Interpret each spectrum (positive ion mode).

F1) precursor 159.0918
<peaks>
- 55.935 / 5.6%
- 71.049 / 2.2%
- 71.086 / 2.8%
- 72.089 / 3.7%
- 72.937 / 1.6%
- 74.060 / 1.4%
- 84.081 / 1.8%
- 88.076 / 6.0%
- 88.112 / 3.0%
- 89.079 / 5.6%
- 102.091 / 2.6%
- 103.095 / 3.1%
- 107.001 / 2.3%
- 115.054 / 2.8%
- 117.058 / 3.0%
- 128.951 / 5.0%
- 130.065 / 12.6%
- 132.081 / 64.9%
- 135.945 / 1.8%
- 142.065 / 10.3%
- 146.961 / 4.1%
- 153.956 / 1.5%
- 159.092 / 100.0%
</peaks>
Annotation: C10H11N2+; most likely C10H10N2 as [M+H]+. No structure assigned. This scan alone may not settle the call. Estimated probability 0.82. Eluted at 1.2 min.
Peak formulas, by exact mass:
m/z 159.092 C10H11N2+ precursor
m/z 142.065 C10H8N+ (NH3 lost)
m/z 132.081 C9H10N+ (HCN lost)
m/z 130.065 C9H8N+ (CH3N lost)
m/z 115.054 C9H7+ (CH4N2 lost)

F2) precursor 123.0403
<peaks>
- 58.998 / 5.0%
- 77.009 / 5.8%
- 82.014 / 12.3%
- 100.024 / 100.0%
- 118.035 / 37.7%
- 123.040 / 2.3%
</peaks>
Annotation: Reads as magnesium adduct ion (MgC4H7N2O+). Estimated probability 0.89. Eluted at 1.1 min.

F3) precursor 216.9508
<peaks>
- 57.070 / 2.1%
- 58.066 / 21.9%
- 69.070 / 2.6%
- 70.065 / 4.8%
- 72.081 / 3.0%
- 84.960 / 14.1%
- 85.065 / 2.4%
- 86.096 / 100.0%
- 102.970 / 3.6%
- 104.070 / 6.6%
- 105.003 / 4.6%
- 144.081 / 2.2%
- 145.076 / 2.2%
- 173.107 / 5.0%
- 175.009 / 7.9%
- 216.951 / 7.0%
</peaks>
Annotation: Likely inorganic or metal-containing ion. This scan alone may not settle the call. Estimated probability 0.78. Eluted at 1.1 min.

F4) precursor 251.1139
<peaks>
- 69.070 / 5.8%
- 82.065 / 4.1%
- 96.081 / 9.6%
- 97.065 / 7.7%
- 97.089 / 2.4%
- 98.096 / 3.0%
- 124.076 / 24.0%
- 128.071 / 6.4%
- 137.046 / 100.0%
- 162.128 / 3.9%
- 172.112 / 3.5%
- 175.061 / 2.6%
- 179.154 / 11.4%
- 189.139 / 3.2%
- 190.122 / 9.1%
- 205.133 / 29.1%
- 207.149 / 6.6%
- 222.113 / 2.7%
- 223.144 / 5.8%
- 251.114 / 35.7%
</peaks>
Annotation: C11H15N4O3+; most likely C11H14N4O3 as [M+H]+. No structure assigned. Estimated probability 0.81. Eluted at 1.1 min.
Peak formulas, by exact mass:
m/z 251.114 C11H15N4O3+ precursor
m/z 137.046 C5H5N4O+
m/z 128.071 C6H10NO2+
m/z 124.076 C7H10NO+
m/z 97.065 C6H9O+
m/z 96.081 C6H10N+
m/z 82.065 C5H8N+
m/z 69.070 C5H9+
Candidates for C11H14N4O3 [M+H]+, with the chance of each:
Aristeromycin M, CC1CC(n2cnc3c(=O)[nH]cnc32)C(O)C1O: 4%
O=c1[nH]cnc2c1ncn2C1CC(CO)C1CO: 4%
O=c1[nH]cnc2c1ncn2CC1(CO)CC1CO: 3%
other: 89%

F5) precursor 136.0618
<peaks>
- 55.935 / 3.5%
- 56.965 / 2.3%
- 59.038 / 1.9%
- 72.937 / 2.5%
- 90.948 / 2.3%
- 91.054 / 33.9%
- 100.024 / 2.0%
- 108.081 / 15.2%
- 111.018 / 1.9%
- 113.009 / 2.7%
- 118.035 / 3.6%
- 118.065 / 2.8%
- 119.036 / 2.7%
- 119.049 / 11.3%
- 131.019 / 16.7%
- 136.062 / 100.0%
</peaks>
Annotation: Composition C5H6N5+; not identified further. Eluted at 1.1 min.

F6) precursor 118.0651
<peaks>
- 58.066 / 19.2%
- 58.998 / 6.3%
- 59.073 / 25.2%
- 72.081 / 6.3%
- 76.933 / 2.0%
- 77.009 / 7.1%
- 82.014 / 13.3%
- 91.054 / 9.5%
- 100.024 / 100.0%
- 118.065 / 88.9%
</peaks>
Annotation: Composition C8H8N+; not identified further. Eluted at 1.2 min.

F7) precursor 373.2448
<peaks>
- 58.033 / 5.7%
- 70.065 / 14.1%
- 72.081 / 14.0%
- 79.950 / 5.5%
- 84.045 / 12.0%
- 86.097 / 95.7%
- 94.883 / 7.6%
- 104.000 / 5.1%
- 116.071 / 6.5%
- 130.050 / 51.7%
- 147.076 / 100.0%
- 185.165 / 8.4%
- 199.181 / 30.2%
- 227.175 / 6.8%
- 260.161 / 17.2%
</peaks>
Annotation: Tentatively Ile-Ile-Gln, CCC(C)C(N)C(=O)NC(C(=O)NC(CCC(N)=O)C(=O)O)C(C)CC or a related isomer (C17H32N4O5, [M+H]+). Class: Polypeptides. Estimated probability 0.52. Eluted at 1.2 min.
Peak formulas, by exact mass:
m/z 260.161 C11H22N3O4+
m/z 227.175 C12H23N2O2+
m/z 199.181 C11H23N2O+
m/z 185.165 C10H21N2O+
m/z 147.076 C5H11N2O3+
m/z 130.050 C5H8NO3+
m/z 116.071 C5H10NO2+
m/z 86.097 C5H12N+
m/z 84.045 C4H6NO+
m/z 72.081 C4H10N+
m/z 70.065 C4H8N+
Candidates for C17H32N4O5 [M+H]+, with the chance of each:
Leu-Leu-Gln, CC(C)CC(N)C(=O)NC(CC(C)C)C(=O)NC(CCC(N)=O)C(=O)O: 12%
Ile-Ile-Gln, CCC(C)C(N)C(=O)NC(C(=O)NC(CCC(N)=O)C(=O)O)C(C)CC: 9%
Leu-Ile-Gln, CCC(C)C(NC(=O)C(N)CC(C)C)C(=O)NC(CCC(N)=O)C(=O)O: 8%
Ile-Leu-Gln, CCC(C)C(N)C(=O)NC(CC(C)C)C(=O)NC(CCC(N)=O)C(=O)O: 7%
other: 64%

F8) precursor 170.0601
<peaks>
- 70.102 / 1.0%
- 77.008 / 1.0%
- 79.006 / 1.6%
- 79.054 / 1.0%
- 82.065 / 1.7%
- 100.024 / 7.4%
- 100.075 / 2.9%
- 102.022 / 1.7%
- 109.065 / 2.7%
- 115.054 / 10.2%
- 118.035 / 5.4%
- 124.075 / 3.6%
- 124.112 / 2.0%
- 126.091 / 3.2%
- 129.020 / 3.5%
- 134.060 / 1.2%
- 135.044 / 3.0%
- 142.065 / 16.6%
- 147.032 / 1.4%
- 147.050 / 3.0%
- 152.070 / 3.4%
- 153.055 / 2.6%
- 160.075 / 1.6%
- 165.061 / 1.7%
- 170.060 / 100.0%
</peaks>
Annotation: C11H8NO+; most likely C11H7NO as [M+H]+. No structure assigned. Eluted at 1.2 min.

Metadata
Source given for the study: environmental samples
MS platform: Q Exactive
Method: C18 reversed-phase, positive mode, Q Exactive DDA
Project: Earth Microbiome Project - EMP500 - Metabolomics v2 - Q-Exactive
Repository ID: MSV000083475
